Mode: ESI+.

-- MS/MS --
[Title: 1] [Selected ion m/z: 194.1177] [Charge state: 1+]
107.0486 (19.4) (C7H7O+) / 126.2830 (5.5) / 135.0435 (100.0) (C8H7O2+) / 137.4751 (4.5) / 173.5039 (22.3) /
176.1174 (22.5)
The ion is C11H16NO2+. (p = 0.99). Observed at 331 s.

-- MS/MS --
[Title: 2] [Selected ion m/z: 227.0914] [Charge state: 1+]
102.9068 (4.1) / 123.0438 (6.1) (C7H7O2+) / 125.8997 (4.2) / 140.0463 (32.6) (C7H8O3+•) / 152.1927 (4.8) /
153.0541 (6.4) (C8H9O3+) / 171.0647 (16.5) (C8H11O4+) / 181.0491 (100.0) (C9H9O4+) / 225.2753 (4.7)
Tentatively COc1cc(C(=O)CCO)cc(OC)c1O or a related isomer (C11H14O5, [M+H]+). (p = 0.52). Observed at 354 s.
Candidates for C11H14O5 [M+H]+, with the chance of each: COc1cc(C(=O)CCO)cc(OC)c1O (30%); 3-hydroxy-1-(3-hydroxy-4,5-dimethoxyphenyl)propan-1-one, COc1cc(C(=O)CCO)cc(O)c1OC (4%); none of these (66%)

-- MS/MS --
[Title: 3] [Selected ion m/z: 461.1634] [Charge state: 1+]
145.1502 (1.8) / 181.9400 (1.8) / 329.1201 (12.4) (C13H22NaO8+) / 371.7243 (2.0) / 425.4844 (2.0) /
438.7061 (1.8) / 440.3717 (2.1) / 461.1624 (100.0) (C18H30NaO12+ (precursor))
Best ion formula, uncertain: C18H30NaO12+. A better scan would help confirm this. (p = 0.72). Observed at 341 s.

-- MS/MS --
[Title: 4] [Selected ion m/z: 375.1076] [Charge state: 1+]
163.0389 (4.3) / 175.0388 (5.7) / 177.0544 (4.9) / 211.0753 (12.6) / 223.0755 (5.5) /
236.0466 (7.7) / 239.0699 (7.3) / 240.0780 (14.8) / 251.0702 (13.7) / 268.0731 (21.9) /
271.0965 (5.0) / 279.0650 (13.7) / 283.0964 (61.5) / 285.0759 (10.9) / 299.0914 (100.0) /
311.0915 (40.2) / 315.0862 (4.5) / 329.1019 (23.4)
Ion C19H19O8+, likely [M+H]+ of C19H18O8; structure open. Observed at 331 s.

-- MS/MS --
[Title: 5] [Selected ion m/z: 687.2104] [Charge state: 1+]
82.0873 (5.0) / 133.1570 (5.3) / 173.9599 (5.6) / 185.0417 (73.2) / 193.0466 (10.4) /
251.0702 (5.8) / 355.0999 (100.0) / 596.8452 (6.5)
Best ion formula, uncertain: C28H40NaO18+. Observed at 377 s.

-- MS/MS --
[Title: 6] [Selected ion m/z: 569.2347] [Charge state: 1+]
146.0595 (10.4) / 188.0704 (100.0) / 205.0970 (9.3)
Formula candidates: C26H37N2O12+ (82% of fragment height). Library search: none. Observed at 340 s.

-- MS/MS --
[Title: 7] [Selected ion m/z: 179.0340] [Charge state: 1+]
91.0539 (14.9) (C7H7+) / 119.0487 (37.0) / 137.0588 (15.6) / 179.0335 (100.0) (C9H7O4+ (precursor))
Ion C9H7O4+, likely [M+H]+ of C9H6O4; structure open. (p = 0.80). Observed at 408 s.
Candidates for C9H6O4 [M+H]+, with the chance of each: cyclopenta[c]pyran-4-carboperoxoic acid, O=C(OO)c1cocc2cccc1-2 (10%); 4-oxo-1H-2,3-benzodioxine-6-carbaldehyde, O=Cc1ccc2c(c1)C(=O)OOC2 (5%); none of these (85%)

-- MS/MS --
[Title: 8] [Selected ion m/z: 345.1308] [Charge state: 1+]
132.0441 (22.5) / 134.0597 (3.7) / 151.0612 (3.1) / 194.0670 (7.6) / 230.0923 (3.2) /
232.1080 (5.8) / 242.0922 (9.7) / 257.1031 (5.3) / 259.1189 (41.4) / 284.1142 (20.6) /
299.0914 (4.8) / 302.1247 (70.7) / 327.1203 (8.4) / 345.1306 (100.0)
Reads as calcium adduct ion (CaC11H26N2O6Na+). (p = 0.56). Observed at 327 s.

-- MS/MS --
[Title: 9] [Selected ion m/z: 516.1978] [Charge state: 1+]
108.0801 (23.0) (C7H10N+) / 150.0544 (26.7) (C8H8NO2+) / 152.0701 (34.6) (C8H10NO2+) / 163.0861 (22.5) (C9H11N2O+) / 207.0761 (23.9) (C10H11N2O3+) /
225.0867 (18.9) (C10H13N2O4+) / 249.1021 (35.9) (C16H13N2O+) / 263.1176 (46.1) (C17H15N2O+) / 275.1175 (100.0) (C18H15N2O+) / 281.1282 (76.1) (C17H17N2O2+) /
292.1449 (62.5) (C20H20O2+•) / 293.1277 (24.6) (C18H17N2O2+) / 310.1547 (28.3) (C18H20N3O2+) / 314.1235 (29.1) / 343.1499 (19.1) /
387.1394 (41.7) (C16H23N2O9+) / 443.1813 (38.2) / 455.1814 (23.3)
Ion C25H30N3O9+, likely [M+H]+ of C25H29N3O9; structure open. (p = 0.87). Observed at 401 s.
Candidates for C25H29N3O9 [M+H]+, with the chance of each: Cc1ncc(COC2OC(CO)C(O)C(O)C2O)c(C2NC(C(=O)O)Cc3c2[nH]c2ccccc32)c1O (in silico) (21%); none of these (79%)

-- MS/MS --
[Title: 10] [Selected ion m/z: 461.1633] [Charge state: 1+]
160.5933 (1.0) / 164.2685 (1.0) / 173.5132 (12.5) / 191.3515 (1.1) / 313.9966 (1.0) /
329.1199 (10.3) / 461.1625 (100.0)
Best ion formula, uncertain: C18H30NaO12+. A better scan would help confirm this. Observed at 344 s.

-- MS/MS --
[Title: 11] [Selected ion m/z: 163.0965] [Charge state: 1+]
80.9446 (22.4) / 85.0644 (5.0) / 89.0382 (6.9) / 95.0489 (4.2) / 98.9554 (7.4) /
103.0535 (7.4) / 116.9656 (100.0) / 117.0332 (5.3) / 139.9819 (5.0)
Reads as inorganic or metal-containing ion. (p = 0.80). Observed at 311 s.

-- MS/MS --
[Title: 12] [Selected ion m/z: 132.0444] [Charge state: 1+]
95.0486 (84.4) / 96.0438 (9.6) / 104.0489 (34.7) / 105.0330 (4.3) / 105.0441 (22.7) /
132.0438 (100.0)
Best ion formula, uncertain: C8H6NO+. May be an in-source fragment. Observed at 348 s.

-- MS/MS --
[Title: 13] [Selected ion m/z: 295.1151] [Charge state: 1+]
120.0803 (13.9) (C8H10N+) / 150.0769 (100.0) (C6H8N5+)
Best ion formula, uncertain: C11H15N6O4+. (p = 0.56). Observed at 363 s.
Candidates for C11H14N6O4 [M+H]+, with the chance of each: CNc1ncnc2c1ncn2C1OC(C(=O)O)C(N)C1O (17%); CC(O)C(NC(=O)N(C)c1ncnc2nc[nH]c12)C(=O)O (4%); none of these (79%)

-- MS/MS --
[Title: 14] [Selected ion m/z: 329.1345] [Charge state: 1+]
85.0278 (19.9) (C4H5O2+) / 95.0486 (4.8) (C6H7O+) / 123.0434 (27.1) (C7H7O2+) / 127.0383 (4.9) (C6H7O3+) / 132.0437 (100.0) (C8H6NO+)
Tentatively Dhurrin, N#CC(OC1OC(CO)C(O)C(O)C1O)c1ccc(O)cc1 or a related isomer (C14H17NO7, [M+NH4]+). (p = 0.69). Observed at 349 s.
Candidates for C14H17NO7 [M+NH4]+, with the chance of each: Dhurrin, N#CC(OC1OC(CO)C(O)C(O)C1O)c1ccc(O)cc1 (69%); none of these (31%)

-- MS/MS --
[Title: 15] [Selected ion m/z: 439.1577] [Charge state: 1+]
95.0101 (2.1) (C3H4NaO2+) / 113.0201 (3.6) (C3H6NaO3+) / 141.0512 (1.9) (C5H10NaO3+) / 162.0212 (3.6) / 179.0476 (2.9) (C13H7O+) /
185.0412 (9.9) (C6H10NaO5+) / 201.0367 (4.2) (C6H10NaO6+) / 202.0592 (14.5) (C10H11NaO3+•) / 203.0510 (3.1) (C6H12NaO6+) / 214.0529 (3.2) /
259.0784 (5.5) (C9H16NaO7+) / 277.1035 (5.9) (C13H18NaO5+) / 317.2603 (1.6) / 416.8033 (1.9) / 439.1571 (100.0) (C19H28NaO10+ (precursor))
Tentatively COc1cc(C=CCO)ccc1OC(CO)COC1OC(CO)C(O)C(O)C1O or a related isomer (C19H28O10, [M+Na]+). (p = 0.50). Observed at 406 s.
Candidates for C19H28O10 [M+Na]+, with the chance of each: COc1cc(C=CCO)ccc1OC(CO)COC1OC(CO)C(O)C(O)C1O (41%); none of these (59%)

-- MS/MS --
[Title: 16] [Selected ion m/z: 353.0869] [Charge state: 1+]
111.0435 (23.3) (C6H7O2+) / 129.0175 (12.5) (C5H5O4+) / 139.0386 (42.2) (C7H7O3+) / 140.0470 (6.7) / 147.0436 (28.7) (C9H7O2+) /
161.0594 (13.5) (C10H9O2+) / 167.0332 (13.8) (C8H7O4+) / 171.0437 (18.1) (C11H7O2+) / 177.0543 (76.6) (C10H9O3+) / 189.0546 (16.3) (C11H9O3+) /
191.0695 (6.9) (C11H11O3+) / 199.0384 (28.7) (C12H7O3+) / 203.0699 (59.5) (C12H11O3+) / 205.0497 (15.9) (C11H9O4+) / 207.0647 (6.8) (C11H11O4+) /
217.0494 (40.8) (C12H9O4+) / 231.0648 (29.2) (C13H11O4+) / 249.0753 (100.0) (C13H13O5+)
Ion C16H17O9+, likely [M+H]+ of C16H16O9; structure open. (p = 0.87). Observed at 354 s.

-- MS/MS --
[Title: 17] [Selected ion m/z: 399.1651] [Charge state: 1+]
85.0277 (13.7) (C4H5O2+) / 87.8660 (4.8) / 97.0271 (6.1) (C5H5O2+) / 103.0535 (14.0) (C8H7+) / 127.0388 (6.7) (C6H7O3+) /
131.0486 (100.0) (C9H7O+) / 148.0513 (19.6) (C9H8O2+•) / 163.0747 (22.8) (C10H11O2+)
Tentatively COc1cc(C=CCO)ccc1OC(CO)COC1OC(CO)C(O)C(O)C1O or a related isomer (C19H28O10, [M+H-H2O]+). (p = 0.50). Observed at 407 s.
Candidates for C19H28O10 [M+H-H2O]+, with the chance of each: COc1cc(C=CCO)ccc1OC(CO)COC1OC(CO)C(O)C(O)C1O (14%); COc1cc(C=CCOC(CO)COC2OC(CO)C(O)C(O)C2O)ccc1O (4%); none of these (82%)

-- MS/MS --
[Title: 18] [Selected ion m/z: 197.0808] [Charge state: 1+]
141.0544 (10.8) (C7H9O3+) / 149.0595 (5.3) (C9H9O2+) / 151.0386 (100.0) (C8H7O3+) / 151.0504 (14.0)
[M+H]+ of C10H12O4; best candidate, uncertain: beta-Hydroxypropiovanillone, COc1cc(C(=O)CCO)ccc1O. Class: Organooxygen compounds. (p = 0.68). Observed at 400 s.
Candidates for C10H12O4 [M+H]+, with the chance of each: beta-Hydroxypropiovanillone, COc1cc(C(=O)CCO)ccc1O (68%); Ethyl vanillate, CCOC(=O)c1ccc(O)c(OC)c1 (4%); none of these (28%)

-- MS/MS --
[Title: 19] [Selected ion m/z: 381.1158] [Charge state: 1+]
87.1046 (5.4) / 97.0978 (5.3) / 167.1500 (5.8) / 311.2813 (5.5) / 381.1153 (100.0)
Best ion formula, uncertain: C16H22NaO9+. This ion alone may not settle the call. Observed at 400 s.

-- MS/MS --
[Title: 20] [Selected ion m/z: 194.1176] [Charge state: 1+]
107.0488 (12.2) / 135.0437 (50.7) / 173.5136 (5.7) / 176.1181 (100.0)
Best ion formula, uncertain: C11H16NO2+. Much of the strong signal is not assigned to this ion. Observed at 339 s.

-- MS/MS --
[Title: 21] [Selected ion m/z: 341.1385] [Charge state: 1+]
133.0646 (5.5) (C9H9O+) / 137.0594 (26.2) (C8H9O2+) / 161.0594 (9.1) (C10H9O2+) / 175.0752 (9.9) (C11H11O2+) / 179.0337 (100.0) (C9H7O4+) /
187.0751 (11.6) (C12H11O2+) / 189.0909 (4.3) (C12H13O2+) / 219.0802 (8.6) (C16H11O+) / 247.0749 (4.8) (C17H11O2+) / 251.1065 (8.2) (C17H15O2+) /
279.1030 (6.0) / 291.1007 (6.2) (C19H15O3+)
Ion C20H21O5+, likely [M+H]+ of C20H20O5; structure open. (p = 0.72). Observed at 405 s.

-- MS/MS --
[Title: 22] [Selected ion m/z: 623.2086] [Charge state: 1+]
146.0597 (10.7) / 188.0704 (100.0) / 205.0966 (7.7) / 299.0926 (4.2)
Formula candidates: C28H35N2O14+ (72% of fragment height). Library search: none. Observed at 335 s.

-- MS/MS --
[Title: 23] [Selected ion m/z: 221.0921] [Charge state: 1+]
130.0648 (45.0) (C9H8N+) / 132.0441 (43.1) (C8H6NO+) / 157.0759 (30.1) (C10H9N2+) / 158.0599 (100.0) (C10H8NO+) / 175.0867 (20.1) (C10H11N2O+)
[M+H]+ of C11H12N2O3; best candidate, uncertain: Oxindolylalanine, NC(CC1C(=O)Nc2ccccc21)C(=O)O. (p = 0.56). Observed at 345 s.
Candidates for C11H12N2O3 [M+H]+, with the chance of each: Oxindolylalanine, NC(CC1C(=O)Nc2ccccc21)C(=O)O (56%); O=C(O)C1CC2c3ccccc3NOC2N1 (6%); O=C(O)C1CC2(O)c3ccccc3NC2N1 (5%); none of these (33%)

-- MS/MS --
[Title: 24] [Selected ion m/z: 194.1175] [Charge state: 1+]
80.8027 (5.6) / 107.0488 (20.6) (C7H7O+) / 109.4261 (6.3) / 119.7910 (5.3) / 135.0436 (100.0) (C8H7O2+) /
144.5290 (5.6) / 173.5071 (19.3) / 176.1179 (61.9) / 184.4814 (6.8)
Best ion formula, uncertain: C11H16NO2+. (p = 0.61). Observed at 336 s.

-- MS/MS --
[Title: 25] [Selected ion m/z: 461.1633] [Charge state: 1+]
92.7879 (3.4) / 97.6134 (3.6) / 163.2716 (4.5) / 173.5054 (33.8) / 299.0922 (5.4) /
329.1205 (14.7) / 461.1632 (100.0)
Best ion formula, uncertain: C18H30NaO12+. Observed at 338 s.

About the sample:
Species: Sorghum bicolor
Mass spectrometer: Orbitrap Fusion
Study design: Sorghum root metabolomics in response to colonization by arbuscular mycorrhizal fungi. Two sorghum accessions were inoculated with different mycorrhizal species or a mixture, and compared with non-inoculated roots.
Strain: accession PI29
Material: root
Method: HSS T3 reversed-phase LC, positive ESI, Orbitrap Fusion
Study: Sorghum Root Metabolomics
MassIVE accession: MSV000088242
